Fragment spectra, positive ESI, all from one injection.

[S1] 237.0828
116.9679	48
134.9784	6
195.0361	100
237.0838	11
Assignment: Reads as calcium adduct ion (CaC8H21O3S+). tR 41.0 min.

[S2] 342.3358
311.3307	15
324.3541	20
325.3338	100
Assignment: Best ion formula, uncertain: C21H44NO2+. tR 41.0 min.

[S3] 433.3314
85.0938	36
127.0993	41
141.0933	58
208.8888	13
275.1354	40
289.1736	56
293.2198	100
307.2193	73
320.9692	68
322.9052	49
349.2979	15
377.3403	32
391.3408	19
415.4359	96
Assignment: Best ion formula, uncertain: C27H45O4+. A better scan would help confirm this. Some main peaks are unassigned, so the spectrum may be mixed. tR 41.3 min.

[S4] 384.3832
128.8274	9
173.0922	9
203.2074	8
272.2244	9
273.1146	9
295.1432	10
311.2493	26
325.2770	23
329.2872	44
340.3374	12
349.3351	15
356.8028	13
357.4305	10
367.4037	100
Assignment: Best ion formula, uncertain: C24H50NO2+. Some main peaks are unassigned, so the spectrum may be mixed. tR 41.2 min.

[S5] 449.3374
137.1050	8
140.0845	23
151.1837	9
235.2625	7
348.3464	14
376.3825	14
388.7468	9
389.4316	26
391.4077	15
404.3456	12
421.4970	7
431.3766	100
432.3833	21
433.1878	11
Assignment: Best ion formula, uncertain: C26H45N2O4+. A better scan would help confirm this. Some main peaks are unassigned, so the spectrum may be mixed. tR 39.3 min.

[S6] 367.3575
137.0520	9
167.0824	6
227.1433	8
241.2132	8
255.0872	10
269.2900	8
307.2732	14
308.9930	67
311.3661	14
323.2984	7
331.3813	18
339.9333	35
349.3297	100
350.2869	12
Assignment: Best ion formula, uncertain: C24H47O2+. A better scan would help confirm this. Some main peaks are unassigned, so the spectrum may be mixed. tR 39.7 min.

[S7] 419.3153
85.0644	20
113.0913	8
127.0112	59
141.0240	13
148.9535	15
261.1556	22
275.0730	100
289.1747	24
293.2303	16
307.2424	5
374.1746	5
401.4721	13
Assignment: Composition C26H43O4+; not identified further. A better scan would help confirm this. Some main peaks are unassigned, so the spectrum may be mixed. tR 40.3 min.

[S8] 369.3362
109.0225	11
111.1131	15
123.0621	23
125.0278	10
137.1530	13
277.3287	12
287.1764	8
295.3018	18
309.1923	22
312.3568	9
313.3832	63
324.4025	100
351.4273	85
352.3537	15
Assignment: Composition C23H45O3+; not identified further. A better scan would help confirm this. Some main peaks are unassigned, so the spectrum may be mixed. tR 40.0 min.

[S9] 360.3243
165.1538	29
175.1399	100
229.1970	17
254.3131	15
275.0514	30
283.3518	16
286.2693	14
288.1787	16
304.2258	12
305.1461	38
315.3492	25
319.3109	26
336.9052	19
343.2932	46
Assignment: Best ion formula, uncertain: C22H43NNaO+. This ion alone may not settle the call. Some main peaks are unassigned, so the spectrum may be mixed. tR 39.7 min.

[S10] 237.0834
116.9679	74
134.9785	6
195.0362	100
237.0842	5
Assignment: Reads as calcium adduct ion (CaC8H21O3S+). tR 39.4 min.

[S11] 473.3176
305.1298	6	C17H22O3P+ loss of C12H24
361.1923	71	C21H30O3P+ loss of C8H16
417.2551	100	C25H38O3P+ loss of C4H8
473.3172	96	C29H46O3P+ precursor
Assignment: Likely formula C29H45O3P ([M+H]+, ion C29H46O3P+). tR 38.7 min.
Chance of each structure for C29H45O3P [M+H]+: CC(C)(C)c1ccc(OP(C)(=O)Oc2ccc(C(C)(C)C)cc2C(C)(C)C)c(C(C)(C)C)c1: 0.30 | bis(2,4-ditert-butylphenyl) methyl phosphite, COP(Oc1ccc(C(C)(C)C)cc1C(C)(C)C)Oc1ccc(C(C)(C)C)cc1C(C)(C)C: 0.11 | Cc1cc(C(C)(C)C)c(OP(O)Oc2ccc(C(C)(C)C)cc2C(C)(C)C)c(C(C)(C)C)c1: 0.04 | Cc1cc(C(C)(C)C)cc(C(C)(C)C)c1OP(O)Oc1ccc(C(C)(C)C)cc1C(C)(C)C: 0.03 | something else: 0.52

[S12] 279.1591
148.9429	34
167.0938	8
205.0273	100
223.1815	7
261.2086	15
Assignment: Composition C16H23O4+; not identified further. A better scan would help confirm this. Some main peaks are unassigned, so the spectrum may be mixed. tR 40.3 min.

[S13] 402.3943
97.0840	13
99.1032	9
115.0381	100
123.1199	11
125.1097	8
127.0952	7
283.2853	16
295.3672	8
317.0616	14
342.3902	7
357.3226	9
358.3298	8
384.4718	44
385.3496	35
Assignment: Best ion formula, uncertain: C24H52NO3+. tR 39.2 min.

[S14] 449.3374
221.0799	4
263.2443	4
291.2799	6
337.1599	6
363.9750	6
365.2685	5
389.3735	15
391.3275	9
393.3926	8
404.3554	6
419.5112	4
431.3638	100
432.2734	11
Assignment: Best ion formula, uncertain: C26H45N2O4+. A better scan would help confirm this. Some main peaks are unassigned, so the spectrum may be mixed. tR 40.6 min.

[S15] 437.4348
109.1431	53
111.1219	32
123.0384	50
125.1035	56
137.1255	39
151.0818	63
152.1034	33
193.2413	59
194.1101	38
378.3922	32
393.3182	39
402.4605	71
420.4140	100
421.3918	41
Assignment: Best ion formula, uncertain: C29H57O2+. A better scan would help confirm this. Some main peaks are unassigned, so the spectrum may be mixed. tR 38.9 min.

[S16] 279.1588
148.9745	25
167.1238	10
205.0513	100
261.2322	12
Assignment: Composition C16H23O4+; not identified further. A better scan would help confirm this. Some main peaks are unassigned, so the spectrum may be mixed. tR 39.2 min.

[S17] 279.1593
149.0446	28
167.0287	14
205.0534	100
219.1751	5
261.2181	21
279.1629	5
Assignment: Best ion formula, uncertain: C16H23O4+. A better scan would help confirm this. Some main peaks are unassigned, so the spectrum may be mixed. tR 41.3 min.

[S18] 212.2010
94.0650	1	C6H8N+ loss of C7H18O
100.1116	1	C6H14N+ loss of C7H12O
141.1273	1	C9H17O+ loss of C4H9N
152.1431	1	C10H18N+ loss of C3H8O
153.1386	1
154.1600	1
177.1628	1	C13H21+ loss of H2O + NH3
194.1542	1
212.2008	100	C13H26NO+ precursor
Assignment: Best ion formula, uncertain: C13H26NO+. A better scan would help confirm this. tR 39.2 min.

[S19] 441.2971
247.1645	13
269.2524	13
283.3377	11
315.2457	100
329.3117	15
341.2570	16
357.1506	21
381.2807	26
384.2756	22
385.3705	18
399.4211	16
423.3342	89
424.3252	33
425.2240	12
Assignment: Composition C26H42NaO4+; not identified further. This ion alone may not settle the call. tR 40.3 min.

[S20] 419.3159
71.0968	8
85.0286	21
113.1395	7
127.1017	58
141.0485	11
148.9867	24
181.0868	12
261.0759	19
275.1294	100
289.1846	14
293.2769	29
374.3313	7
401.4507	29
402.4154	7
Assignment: Best ion formula, uncertain: C26H43O4+. A better scan would help confirm this. Some main peaks are unassigned, so the spectrum may be mixed. tR 41.3 min.

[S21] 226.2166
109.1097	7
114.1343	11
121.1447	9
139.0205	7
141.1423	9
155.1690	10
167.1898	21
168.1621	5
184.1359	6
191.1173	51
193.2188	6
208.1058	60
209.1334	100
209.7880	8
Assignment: Best ion formula, uncertain: C14H28NO+. A better scan would help confirm this. Some main peaks are unassigned, so the spectrum may be mixed. tR 38.8 min.

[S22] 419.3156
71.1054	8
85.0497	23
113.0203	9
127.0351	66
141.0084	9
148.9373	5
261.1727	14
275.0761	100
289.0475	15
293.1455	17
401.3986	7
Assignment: Composition C26H43O4+; not identified further. A better scan would help confirm this. Some main peaks are unassigned, so the spectrum may be mixed. tR 39.2 min.

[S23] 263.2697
132.1382	100	C7H18NO+ loss of C7H17NO
Assignment: Best ion formula, uncertain: C14H35N2O2+. tR 40.9 min.

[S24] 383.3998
211.0560	6
249.1808	7
268.2494	10
281.2843	14	C19H37O+ loss of C5H14N2
299.1670	11
309.2860	6
323.2904	16
324.3027	10
325.2880	7
327.2535	13
339.3105	7
347.3438	9
365.3893	100	C24H49N2+ loss of H2O
366.4366	16
Assignment: Best ion formula, uncertain: C24H51N2O+. tR 39.4 min.

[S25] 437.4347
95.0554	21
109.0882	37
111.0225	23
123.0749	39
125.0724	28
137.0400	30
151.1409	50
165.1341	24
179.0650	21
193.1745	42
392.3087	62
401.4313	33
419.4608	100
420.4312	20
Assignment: Composition C29H57O2+; not identified further. A better scan would help confirm this. Some main peaks are unassigned, so the spectrum may be mixed. tR 39.4 min.

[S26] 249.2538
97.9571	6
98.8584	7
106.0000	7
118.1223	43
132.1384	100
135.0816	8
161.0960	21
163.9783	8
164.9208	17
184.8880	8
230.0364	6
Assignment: Fragments with one fitting formula: 132.1384 C7H18NO+, 118.1223 C6H16NO+. Formula: undetermined. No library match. tR 39.9 min.

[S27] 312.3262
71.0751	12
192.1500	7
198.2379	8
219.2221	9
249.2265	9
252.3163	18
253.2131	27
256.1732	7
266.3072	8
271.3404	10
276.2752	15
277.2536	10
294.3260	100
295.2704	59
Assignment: Composition C20H42NO+; not identified further. A better scan would help confirm this. Some main peaks are unassigned, so the spectrum may be mixed. tR 39.7 min.

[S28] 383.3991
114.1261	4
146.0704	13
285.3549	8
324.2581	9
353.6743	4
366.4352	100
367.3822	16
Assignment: Composition C24H51N2O+; not identified further. A better scan would help confirm this. Some main peaks are unassigned, so the spectrum may be mixed. tR 38.8 min.

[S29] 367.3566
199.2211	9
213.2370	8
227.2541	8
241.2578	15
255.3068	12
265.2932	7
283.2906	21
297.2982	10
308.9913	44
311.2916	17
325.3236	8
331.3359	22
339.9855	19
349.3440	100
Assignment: Best ion formula, uncertain: C24H47O2+. tR 40.8 min.

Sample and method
Organism: Homo sapiens
Acquired on: LTQ Orbitrap Velos
Preparation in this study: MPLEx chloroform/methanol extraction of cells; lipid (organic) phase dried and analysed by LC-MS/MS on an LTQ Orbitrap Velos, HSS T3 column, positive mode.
Run details: time: 0 h; treatment: mock infection (no virus); material: primary lung fibroblasts; method: lipidomics LC-MS/MS, positive mode, HSS T3, LTQ Orbitrap Velos
Title: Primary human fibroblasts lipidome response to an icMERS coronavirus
